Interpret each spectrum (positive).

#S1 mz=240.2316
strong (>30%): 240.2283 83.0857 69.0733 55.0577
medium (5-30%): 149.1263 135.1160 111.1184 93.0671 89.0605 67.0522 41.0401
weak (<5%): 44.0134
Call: Ion formula probably C15H30NO+. Some main peaks are unassigned, so the spectrum may be mixed. It comes off at 471 s.

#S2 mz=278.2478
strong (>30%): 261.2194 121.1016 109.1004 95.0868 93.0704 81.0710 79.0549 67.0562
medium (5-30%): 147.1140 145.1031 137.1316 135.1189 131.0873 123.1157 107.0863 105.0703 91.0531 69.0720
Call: Ion formula C18H32NO+; adduct and structure open. It comes off at 471 s.

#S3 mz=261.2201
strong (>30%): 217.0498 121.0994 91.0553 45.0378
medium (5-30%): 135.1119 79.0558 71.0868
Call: Ion formula probably C18H29O+. This scan alone may not settle the call. It comes off at 472 s.

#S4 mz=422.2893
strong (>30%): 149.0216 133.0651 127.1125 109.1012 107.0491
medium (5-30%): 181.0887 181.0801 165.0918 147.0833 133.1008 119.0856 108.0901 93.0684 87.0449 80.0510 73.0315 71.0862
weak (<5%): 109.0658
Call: Likely formula C24H36O5 ([M+NH4]+, ion C24H40NO5+). It comes off at 472 s.
Peaks:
181.0887 C13H11N+•
165.0918 C10H13O2+
133.1008 C10H13+
133.0651 C9H9O+
127.1125 C8H15O+
119.0856 C9H11+
109.1012 C8H13+
107.0491 C7H7O+
87.0449 C4H7O2+
71.0862 C5H11+

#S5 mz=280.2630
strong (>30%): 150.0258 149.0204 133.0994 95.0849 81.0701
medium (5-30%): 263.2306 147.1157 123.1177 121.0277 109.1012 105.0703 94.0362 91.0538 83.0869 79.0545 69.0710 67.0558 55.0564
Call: Ion formula C18H34NO+; adduct and structure open. This scan alone may not settle the call. Some main peaks are unassigned, so the spectrum may be mixed. It comes off at 473 s.

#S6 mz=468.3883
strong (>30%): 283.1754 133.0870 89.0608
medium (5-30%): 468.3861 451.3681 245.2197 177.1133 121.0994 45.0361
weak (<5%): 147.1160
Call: Ion formula C24H54NO7+; adduct and structure open. This scan alone may not settle the call. It comes off at 473 s.

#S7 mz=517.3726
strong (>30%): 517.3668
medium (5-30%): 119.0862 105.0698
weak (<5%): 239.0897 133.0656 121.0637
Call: Candidate ion formulas, none certain: C28H53O8+ (100% of fragment height). The first would be C28H52O8 as [M+H]+. Assuming C28H53O8+: peaks explained: 239.0897 C12H15O5+, 133.0656 C9H9O+, 121.0637 C8H9O+, 119.0862 C9H11+, 105.0698 C8H9+. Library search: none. It comes off at 474 s.

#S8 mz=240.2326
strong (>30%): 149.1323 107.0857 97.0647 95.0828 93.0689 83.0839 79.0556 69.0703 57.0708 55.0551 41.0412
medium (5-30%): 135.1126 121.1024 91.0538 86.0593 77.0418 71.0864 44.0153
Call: Ion formula C15H30NO+; adduct and structure open. This scan alone may not settle the call. It comes off at 475 s.

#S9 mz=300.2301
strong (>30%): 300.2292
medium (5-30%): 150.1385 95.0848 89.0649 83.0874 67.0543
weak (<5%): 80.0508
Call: Ion formula C18H31NNaO+; adduct and structure open. Another ion of the same compound would help confirm this. It comes off at 476 s.
Peaks:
300.2292 C18H31NNaO+ precursor
95.0848 C7H11+
67.0543 C5H7+

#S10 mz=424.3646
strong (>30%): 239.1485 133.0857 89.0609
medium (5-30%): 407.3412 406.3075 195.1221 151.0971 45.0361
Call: Likely Laureth-5, CCCCCCCCCCCCOCCOCCOCCOCCOCCO or a close isomer (C22H46O6, [M+NH4]+). It comes off at 476 s.
Possible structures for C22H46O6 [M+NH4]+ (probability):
Laureth-5, CCCCCCCCCCCCOCCOCCOCCOCCOCCO: 0.47
CCCCCCCCCCC(C)OCCOCCOCCOCCOCCO: 0.17
CCCCCCCCCC(CC)OCCOCCOCCOCCOCCO: 0.09
CCCCCCCC(CCCC)OCCOCCOCCOCCOCCO: 0.04
other: 0.23
Peaks:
239.1485 C10H23O6+ loss of C12H27N
195.1221 C8H19O5+
151.0971 C6H15O4+

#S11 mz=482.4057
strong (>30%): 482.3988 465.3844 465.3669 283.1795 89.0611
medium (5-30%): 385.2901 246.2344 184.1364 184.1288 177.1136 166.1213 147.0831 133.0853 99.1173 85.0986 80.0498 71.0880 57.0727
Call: Low-mass fragments fit 99.1173 C7H15+, 80.0498 C5H6N+. No formula scored well. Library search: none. It comes off at 477 s.

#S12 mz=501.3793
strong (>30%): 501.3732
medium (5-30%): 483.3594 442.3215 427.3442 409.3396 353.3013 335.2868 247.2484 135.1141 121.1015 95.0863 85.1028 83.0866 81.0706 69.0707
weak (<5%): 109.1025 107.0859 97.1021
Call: Low-mass fragments fit 121.1015 C9H13+, 107.0859 C8H11+, 97.1021 C7H13+, 95.0863 C7H11+, 81.0706 C6H9+, 69.0707 C5H9+. No formula scored well. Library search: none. It comes off at 477 s.

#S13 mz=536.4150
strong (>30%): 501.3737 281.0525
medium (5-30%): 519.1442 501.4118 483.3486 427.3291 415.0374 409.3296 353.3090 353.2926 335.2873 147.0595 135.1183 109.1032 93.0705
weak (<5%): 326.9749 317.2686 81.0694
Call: Ion formula C28H58NO8+; adduct and structure open. This scan alone may not settle the call. It comes off at 477 s.

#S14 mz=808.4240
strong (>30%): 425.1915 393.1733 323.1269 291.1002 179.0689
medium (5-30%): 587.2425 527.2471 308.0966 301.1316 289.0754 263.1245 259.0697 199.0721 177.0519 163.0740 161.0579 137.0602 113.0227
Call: Likely formula C45H58O12 ([M+NH4]+, ion C45H62NO12+). It comes off at 477 s.
Possible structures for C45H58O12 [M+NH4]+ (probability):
COc1cc(C(Oc2ccc(C=CCOC(=O)CC(C)C)cc2OC)C(COC(=O)CC(C)C)Oc2ccc(C=CCOC(=O)CC(C)C)cc2OC)ccc1O (in silico): 0.19
other: 0.81
Peaks:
527.2471 C26H39O11+
425.1915 C32H25O+
393.1733 C17H29O10+
323.1269 C20H19O4+
308.0966 C11H18NO9+
301.1316 C17H19NO4+•
291.1002 C19H15O3+
289.0754 C8H17O11+
137.0602 C8H9O2+
113.0227 C5H5O3+

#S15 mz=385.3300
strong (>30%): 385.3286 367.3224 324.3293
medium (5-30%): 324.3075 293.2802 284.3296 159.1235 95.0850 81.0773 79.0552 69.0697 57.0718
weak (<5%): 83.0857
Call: Ion formula probably C23H45O4+. This scan alone may not settle the call. It comes off at 478 s.

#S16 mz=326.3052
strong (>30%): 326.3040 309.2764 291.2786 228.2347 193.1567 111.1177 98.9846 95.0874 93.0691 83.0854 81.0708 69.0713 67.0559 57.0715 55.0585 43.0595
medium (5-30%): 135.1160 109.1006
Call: Ion formula C20H40NO2+; adduct and structure open. This scan alone may not settle the call. It comes off at 479 s.

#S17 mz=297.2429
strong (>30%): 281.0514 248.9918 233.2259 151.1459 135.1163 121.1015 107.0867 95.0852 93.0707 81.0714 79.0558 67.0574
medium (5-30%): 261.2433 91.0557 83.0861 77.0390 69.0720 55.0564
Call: Ion formula C18H33O3+; adduct and structure open. It comes off at 480 s.

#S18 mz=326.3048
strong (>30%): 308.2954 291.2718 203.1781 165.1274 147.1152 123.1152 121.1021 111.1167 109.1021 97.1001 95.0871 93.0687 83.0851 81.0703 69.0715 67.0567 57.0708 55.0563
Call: Ion formula C20H40NO2+; adduct and structure open. This scan alone may not settle the call. It comes off at 481 s.

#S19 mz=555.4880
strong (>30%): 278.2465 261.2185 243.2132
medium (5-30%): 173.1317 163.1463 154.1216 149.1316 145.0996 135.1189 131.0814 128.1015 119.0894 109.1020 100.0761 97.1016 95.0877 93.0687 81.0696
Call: Ion formula probably C36H63N2O2+. This scan alone may not settle the call. Some main peaks are unassigned, so the spectrum may be mixed. It comes off at 481 s.

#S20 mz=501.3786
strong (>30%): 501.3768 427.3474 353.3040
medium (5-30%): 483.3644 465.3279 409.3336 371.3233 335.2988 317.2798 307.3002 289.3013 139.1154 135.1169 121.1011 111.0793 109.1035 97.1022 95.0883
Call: Ion formula probably C28H53O7+. It comes off at 482 s.

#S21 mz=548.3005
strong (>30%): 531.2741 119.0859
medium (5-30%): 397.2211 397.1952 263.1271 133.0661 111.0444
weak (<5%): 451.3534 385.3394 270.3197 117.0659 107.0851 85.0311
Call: Likely formula C33H38O6 ([M+NH4]+, ion C33H42NO6+). It comes off at 482 s.
Peaks:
531.2741 C33H39O6+ loss of NH3
263.1271 C15H19O4+
119.0859 C9H11+
111.0444 C6H7O2+
107.0851 C8H11+

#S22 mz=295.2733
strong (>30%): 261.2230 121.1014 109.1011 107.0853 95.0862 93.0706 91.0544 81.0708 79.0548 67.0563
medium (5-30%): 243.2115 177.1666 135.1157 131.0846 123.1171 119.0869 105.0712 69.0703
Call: Ion formula probably C18H35N2O+. Another ion of the same compound would help confirm this. It comes off at 482 s.
Peaks:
135.1157 C10H15+ loss of C8H20N2O
131.0846 C10H11+ loss of C8H24N2O
123.1171 C9H15+ loss of C9H20N2O
121.1014 C9H13+ loss of C9H22N2O
109.1011 C8H13+ loss of C10H22N2O
107.0853 C8H11+ loss of C10H24N2O
95.0862 C7H11+
93.0706 C7H9+
91.0544 C7H7+
81.0708 C6H9+
79.0548 C6H7+
69.0703 C5H9+

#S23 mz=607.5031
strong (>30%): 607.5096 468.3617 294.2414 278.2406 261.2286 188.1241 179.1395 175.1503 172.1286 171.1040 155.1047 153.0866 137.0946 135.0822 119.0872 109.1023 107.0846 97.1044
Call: No formula scored well. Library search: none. It comes off at 482 s.

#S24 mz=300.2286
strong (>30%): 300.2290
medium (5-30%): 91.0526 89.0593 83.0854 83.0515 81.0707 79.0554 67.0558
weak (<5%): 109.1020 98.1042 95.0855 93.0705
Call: Ion formula C18H31NNaO+; adduct and structure open. Another ion of the same compound would help confirm this. It comes off at 483 s.

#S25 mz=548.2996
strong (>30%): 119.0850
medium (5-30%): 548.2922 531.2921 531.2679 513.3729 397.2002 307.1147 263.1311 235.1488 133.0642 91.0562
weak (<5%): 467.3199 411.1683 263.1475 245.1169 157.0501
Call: Ion formula probably C33H42NO6+. This scan alone may not settle the call. It comes off at 483 s.
Peaks:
397.2002 C24H29O5+ loss of C9H13NO
263.1311 C18H17NO+•
235.1488 C18H19+
133.0642 C9H9O+
119.0850 C9H11+

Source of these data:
Source given for the study: unidentified soil organisms
Mass spectrometer: TripleTOF 5600
Method: positive mode, TripleTOF 5600
Material: soil
Data set: Nitrogen deposition soil samples
